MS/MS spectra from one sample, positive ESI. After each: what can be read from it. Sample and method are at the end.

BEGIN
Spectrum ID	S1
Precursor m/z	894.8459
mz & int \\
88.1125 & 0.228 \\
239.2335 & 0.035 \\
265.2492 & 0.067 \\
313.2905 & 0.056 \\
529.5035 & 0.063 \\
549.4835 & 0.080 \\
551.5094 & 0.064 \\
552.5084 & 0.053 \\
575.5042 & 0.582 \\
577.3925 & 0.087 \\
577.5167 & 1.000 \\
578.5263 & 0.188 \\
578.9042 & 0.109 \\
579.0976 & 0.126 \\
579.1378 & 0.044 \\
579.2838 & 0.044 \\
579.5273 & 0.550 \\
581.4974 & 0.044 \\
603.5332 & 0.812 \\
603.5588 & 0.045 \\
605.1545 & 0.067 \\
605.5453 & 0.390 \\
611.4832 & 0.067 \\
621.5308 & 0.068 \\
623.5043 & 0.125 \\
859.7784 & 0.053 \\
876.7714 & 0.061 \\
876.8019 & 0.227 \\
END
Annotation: Ion formula C56H112NO6+; adduct and structure open. Much of the strong signal is not assigned to this ion. Retention 10.6 min.

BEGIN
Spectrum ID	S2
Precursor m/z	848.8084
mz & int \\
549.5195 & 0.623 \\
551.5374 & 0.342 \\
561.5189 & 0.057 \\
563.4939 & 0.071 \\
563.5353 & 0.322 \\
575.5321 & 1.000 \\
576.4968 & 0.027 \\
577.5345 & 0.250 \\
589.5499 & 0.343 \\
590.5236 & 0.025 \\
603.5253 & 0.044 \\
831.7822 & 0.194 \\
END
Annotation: Best ion formula, uncertain: C54H106NO5+. This scan alone may not settle the call. Retention 10.9 min.

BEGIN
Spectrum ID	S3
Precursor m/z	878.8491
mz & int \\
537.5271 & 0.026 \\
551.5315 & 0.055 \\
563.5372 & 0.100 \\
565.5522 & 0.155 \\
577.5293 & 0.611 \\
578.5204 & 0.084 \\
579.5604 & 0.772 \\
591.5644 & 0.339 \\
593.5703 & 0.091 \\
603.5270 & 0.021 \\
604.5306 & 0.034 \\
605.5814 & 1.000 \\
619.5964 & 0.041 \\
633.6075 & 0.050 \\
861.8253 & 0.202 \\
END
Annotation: Best ion formula, uncertain: C56H112NO5+. This scan alone may not settle the call. Retention 11.3 min.

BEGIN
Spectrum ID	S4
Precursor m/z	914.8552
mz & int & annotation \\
268.2994 & 0.023 &  \\
547.4688 & 0.021 &  \\
549.4797 & 0.018 &  \\
565.5481 & 0.017 &  \\
573.4976 & 0.017 &  \\
575.5021 & 0.086 & C37H67O4+ \\
577.5214 & 0.032 & C37H69O4+ \\
593.5844 & 0.093 & C39H77O3+ \\
601.5133 & 0.369 &  \\
603.5330 & 0.063 & C39H71O4+ \\
613.5476 & 0.031 &  \\
627.5421 & 0.017 &  \\
629.5470 & 0.651 & C41H73O4+ \\
631.5610 & 0.244 &  \\
657.5777 & 0.333 & C43H77O4+ \\
897.8140 & 0.049 &  \\
914.8483 & 1.000 & C59H112NO5+ (precursor) \\
END
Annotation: Best ion formula, uncertain: C59H112NO5+. Retention 11.2 min.

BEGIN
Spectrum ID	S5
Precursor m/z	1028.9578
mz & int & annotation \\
88.1127 & 0.052 &  \\
100.1124 & 0.012 &  \\
505.2770 & 0.006 &  \\
515.4020 & 0.010 &  \\
628.5302 & 0.007 &  \\
636.9409 & 0.016 &  \\
758.7271 & 0.014 & C46H96NO6+ \\
772.7149 & 0.006 & C50H94NO4+ \\
772.7534 & 0.012 & C51H98NO3+ \\
844.7921 & 0.010 &  \\
869.7777 & 0.028 & C56H103NO5+• \\
869.8122 & 0.006 &  \\
870.7934 & 0.136 & C56H104NO5+ \\
943.7903 & 0.020 &  \\
946.8231 & 0.060 &  \\
946.8499 & 0.008 &  \\
946.8634 & 0.016 &  \\
993.9959 & 0.007 &  \\
998.7741 & 0.011 &  \\
998.8232 & 0.009 &  \\
1011.0917 & 0.009 &  \\
1028.9514 & 1.000 & C66H126NO6+ (precursor) \\
END
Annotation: Best ion formula, uncertain: C66H126NO6+. Retention 11.2 min.

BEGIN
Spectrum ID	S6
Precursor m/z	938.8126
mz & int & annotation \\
80.0502 & 0.059 &  \\
80.0617 & 0.011 &  \\
102.1291 & 0.007 &  \\
103.1340 & 0.017 &  \\
313.2474 & 0.008 &  \\
591.5364 & 0.128 & C38H71O4+ \\
593.5494 & 0.058 & C38H73O4+ \\
617.5484 & 0.030 & C40H73O4+ \\
625.5212 & 0.009 &  \\
637.5142 & 0.015 &  \\
639.5257 & 0.019 &  \\
651.5290 & 0.061 &  \\
856.7366 & 0.303 & C54H98NO6+ \\
856.7874 & 0.013 & C59H102NO2+ \\
921.7485 & 0.014 &  \\
921.7902 & 0.059 & C60H105O6+ \\
935.8162 & 0.009 &  \\
938.8121 & 1.000 & C60H108NO6+ (precursor) \\
END
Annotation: Best ion formula, uncertain: C60H108NO6+. Retention 10.6 min.

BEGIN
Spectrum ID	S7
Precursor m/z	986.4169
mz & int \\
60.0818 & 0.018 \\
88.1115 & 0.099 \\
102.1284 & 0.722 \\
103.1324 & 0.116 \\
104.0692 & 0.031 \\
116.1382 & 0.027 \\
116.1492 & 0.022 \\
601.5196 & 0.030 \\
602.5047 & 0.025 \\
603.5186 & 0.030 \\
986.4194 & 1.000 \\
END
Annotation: Fragments with one fitting formula: 102.1284 C6H16N+, 88.1115 C5H14N+. Retention 10.5 min.

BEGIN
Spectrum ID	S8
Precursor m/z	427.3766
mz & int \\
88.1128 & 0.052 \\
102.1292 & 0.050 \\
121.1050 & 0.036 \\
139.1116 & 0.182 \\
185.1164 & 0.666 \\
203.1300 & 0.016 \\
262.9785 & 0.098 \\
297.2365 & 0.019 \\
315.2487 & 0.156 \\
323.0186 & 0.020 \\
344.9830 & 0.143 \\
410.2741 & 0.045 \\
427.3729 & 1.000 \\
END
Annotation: Candidate ion formulas, none certain: C26H51O4+ 0.20. Fragments with one fitting formula: 88.1128 C5H14N+. Retention 15.2 min.

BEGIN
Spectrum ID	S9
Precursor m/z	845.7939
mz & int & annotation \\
561.5309 & 0.060 &  \\
563.5397 & 0.379 & C37H71O3+ \\
563.5844 & 0.025 &  \\
565.5576 & 0.295 & C37H73O3+ \\
575.5078 & 0.082 &  \\
577.5116 & 0.079 &  \\
589.5552 & 0.648 & C39H73O3+ \\
591.5721 & 0.082 & C39H75O3+ \\
828.6656 & 0.013 &  \\
828.7387 & 0.013 &  \\
845.7926 & 1.000 & C55H105O5+ (precursor) \\
END
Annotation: Best ion formula, uncertain: C55H105O5+. Retention 11.0 min.

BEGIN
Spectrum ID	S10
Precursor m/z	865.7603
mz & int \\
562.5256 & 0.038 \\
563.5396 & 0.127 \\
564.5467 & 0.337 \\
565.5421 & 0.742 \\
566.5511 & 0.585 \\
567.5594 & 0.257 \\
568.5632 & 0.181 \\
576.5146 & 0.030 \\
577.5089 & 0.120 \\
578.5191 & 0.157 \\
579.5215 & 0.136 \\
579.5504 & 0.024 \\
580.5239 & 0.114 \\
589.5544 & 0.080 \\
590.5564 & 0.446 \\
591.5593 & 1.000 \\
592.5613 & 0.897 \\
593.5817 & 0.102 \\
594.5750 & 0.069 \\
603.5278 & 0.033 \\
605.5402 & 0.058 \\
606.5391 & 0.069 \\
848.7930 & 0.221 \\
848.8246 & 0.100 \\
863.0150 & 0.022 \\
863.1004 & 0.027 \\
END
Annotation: Ion formula C55H102NaO5+; adduct and structure open. This ion alone may not settle the call. Much of the strong signal is not assigned to this ion. Retention 11.0 min.

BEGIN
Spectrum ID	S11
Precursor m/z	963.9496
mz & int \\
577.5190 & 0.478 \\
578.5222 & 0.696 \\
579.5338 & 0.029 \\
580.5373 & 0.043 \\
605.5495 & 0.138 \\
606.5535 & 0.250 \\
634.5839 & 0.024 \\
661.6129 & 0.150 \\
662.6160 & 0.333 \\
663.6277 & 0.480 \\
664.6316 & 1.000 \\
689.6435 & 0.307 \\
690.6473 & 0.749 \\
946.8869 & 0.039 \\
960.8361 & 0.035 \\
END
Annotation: Best ion formula, uncertain: C62H124NO5+. What was isolated is the M+1 isotope of that ion. Retention 11.6 min.

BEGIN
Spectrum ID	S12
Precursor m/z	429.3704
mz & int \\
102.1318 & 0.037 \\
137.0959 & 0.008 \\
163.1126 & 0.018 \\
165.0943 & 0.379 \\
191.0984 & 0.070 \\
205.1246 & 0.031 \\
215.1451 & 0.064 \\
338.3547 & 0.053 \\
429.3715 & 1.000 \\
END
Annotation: Ion formula C29H49O2+; adduct and structure open. This scan alone may not settle the call. Retention 11.3 min.

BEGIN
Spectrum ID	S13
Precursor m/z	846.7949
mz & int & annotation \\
240.2697 & 0.020 &  \\
254.2840 & 0.026 &  \\
547.4739 & 0.056 & C35H63O4+ \\
549.4858 & 0.052 & C35H65O4+ \\
561.4886 & 0.145 & C36H65O4+ \\
563.5007 & 0.111 & C36H67O4+ \\
573.5107 & 0.049 &  \\
575.5009 & 1.000 & C37H67O4+ \\
577.5164 & 0.044 & C37H69O4+ \\
589.5189 & 0.662 & C38H69O4+ \\
603.5358 & 0.087 & C39H71O4+ \\
END
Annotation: Best ion formula, uncertain: C54H104NO5+. Retention 10.8 min.

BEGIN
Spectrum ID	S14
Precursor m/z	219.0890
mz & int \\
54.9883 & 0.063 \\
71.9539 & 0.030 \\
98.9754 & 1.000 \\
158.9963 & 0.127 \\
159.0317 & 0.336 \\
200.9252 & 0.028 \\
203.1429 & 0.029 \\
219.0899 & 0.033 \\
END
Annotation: Reads as metal adduct ion. Retention 11.6 min.

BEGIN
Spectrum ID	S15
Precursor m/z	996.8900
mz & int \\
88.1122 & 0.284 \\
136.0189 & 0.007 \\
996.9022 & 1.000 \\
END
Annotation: Best ion formula, uncertain: C64H118NO6+. Likely class: Glycerolipids. This scan alone may not settle the call. Retention 10.6 min.

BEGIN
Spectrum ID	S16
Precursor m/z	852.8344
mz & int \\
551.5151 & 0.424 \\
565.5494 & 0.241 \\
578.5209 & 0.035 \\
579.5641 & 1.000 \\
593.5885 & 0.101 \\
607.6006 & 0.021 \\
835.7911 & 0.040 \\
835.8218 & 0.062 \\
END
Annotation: Best ion formula, uncertain: C54H110NO5+. This scan alone may not settle the call. Retention 11.3 min.

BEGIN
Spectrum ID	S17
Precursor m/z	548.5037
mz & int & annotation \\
102.1289 & 0.033 &  \\
107.0497 & 0.196 & C7H7O+ \\
149.0592 & 0.466 & C9H9O2+ \\
163.1107 & 0.074 & C11H15O+ \\
167.0694 & 0.243 & C9H11O3+ \\
205.1231 & 0.036 &  \\
219.1704 & 0.024 &  \\
313.2389 & 0.035 &  \\
317.1008 & 0.027 &  \\
419.3501 & 0.890 & C27H47O3+ \\
475.4131 & 1.000 & C31H55O3+ \\
489.2520 & 0.082 &  \\
531.3550 & 0.050 &  \\
531.4767 & 0.187 & C35H63O3+ \\
548.5035 & 1.000 & C35H66NO3+ (precursor) \\
END
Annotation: Likely Irganox 1076, CCCCCCCCCCCCCCCCCCOC(=O)CCc1cc(C(C)(C)C)c(O)c(C(C)(C)C)c1 or a close isomer (C35H62O3, [M+NH4]+). Likely class: Fatty Acyls. Retention 13.4 min.
Structure candidates for C35H62O3 [M+NH4]+, most likely first: 39% Irganox 1076, CCCCCCCCCCCCCCCCCCOC(=O)CCc1cc(C(C)(C)C)c(O)c(C(C)(C)C)c1 | 3% octadecyl 3-(2,3-ditert-butyl-4-hydroxyphenyl)propanoate, CCCCCCCCCCCCCCCCCCOC(=O)CCc1ccc(O)c(C(C)(C)C)c1C(C)(C)C | 58% something else

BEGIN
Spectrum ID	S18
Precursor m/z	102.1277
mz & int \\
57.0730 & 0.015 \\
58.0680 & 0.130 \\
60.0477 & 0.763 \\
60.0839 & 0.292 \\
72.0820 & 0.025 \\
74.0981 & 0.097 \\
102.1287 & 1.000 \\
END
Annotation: Best ion formula, uncertain: C6H16N+. Much of the strong signal is not assigned to this ion. Retention 11.2 min.

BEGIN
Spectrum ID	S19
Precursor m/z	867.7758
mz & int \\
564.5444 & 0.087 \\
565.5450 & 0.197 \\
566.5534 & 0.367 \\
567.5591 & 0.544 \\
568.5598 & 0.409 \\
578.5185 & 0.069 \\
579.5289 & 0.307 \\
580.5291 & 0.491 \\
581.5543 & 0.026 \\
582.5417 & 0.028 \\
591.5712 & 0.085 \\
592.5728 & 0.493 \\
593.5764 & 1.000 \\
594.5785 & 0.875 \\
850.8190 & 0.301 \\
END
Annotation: Ion formula C55H104NaO5+; adduct and structure open. This ion alone may not settle the call. Much of the strong signal is not assigned to this ion. Retention 11.2 min.

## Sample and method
Source: Homo sapiens
Sample: material: plasma
Study: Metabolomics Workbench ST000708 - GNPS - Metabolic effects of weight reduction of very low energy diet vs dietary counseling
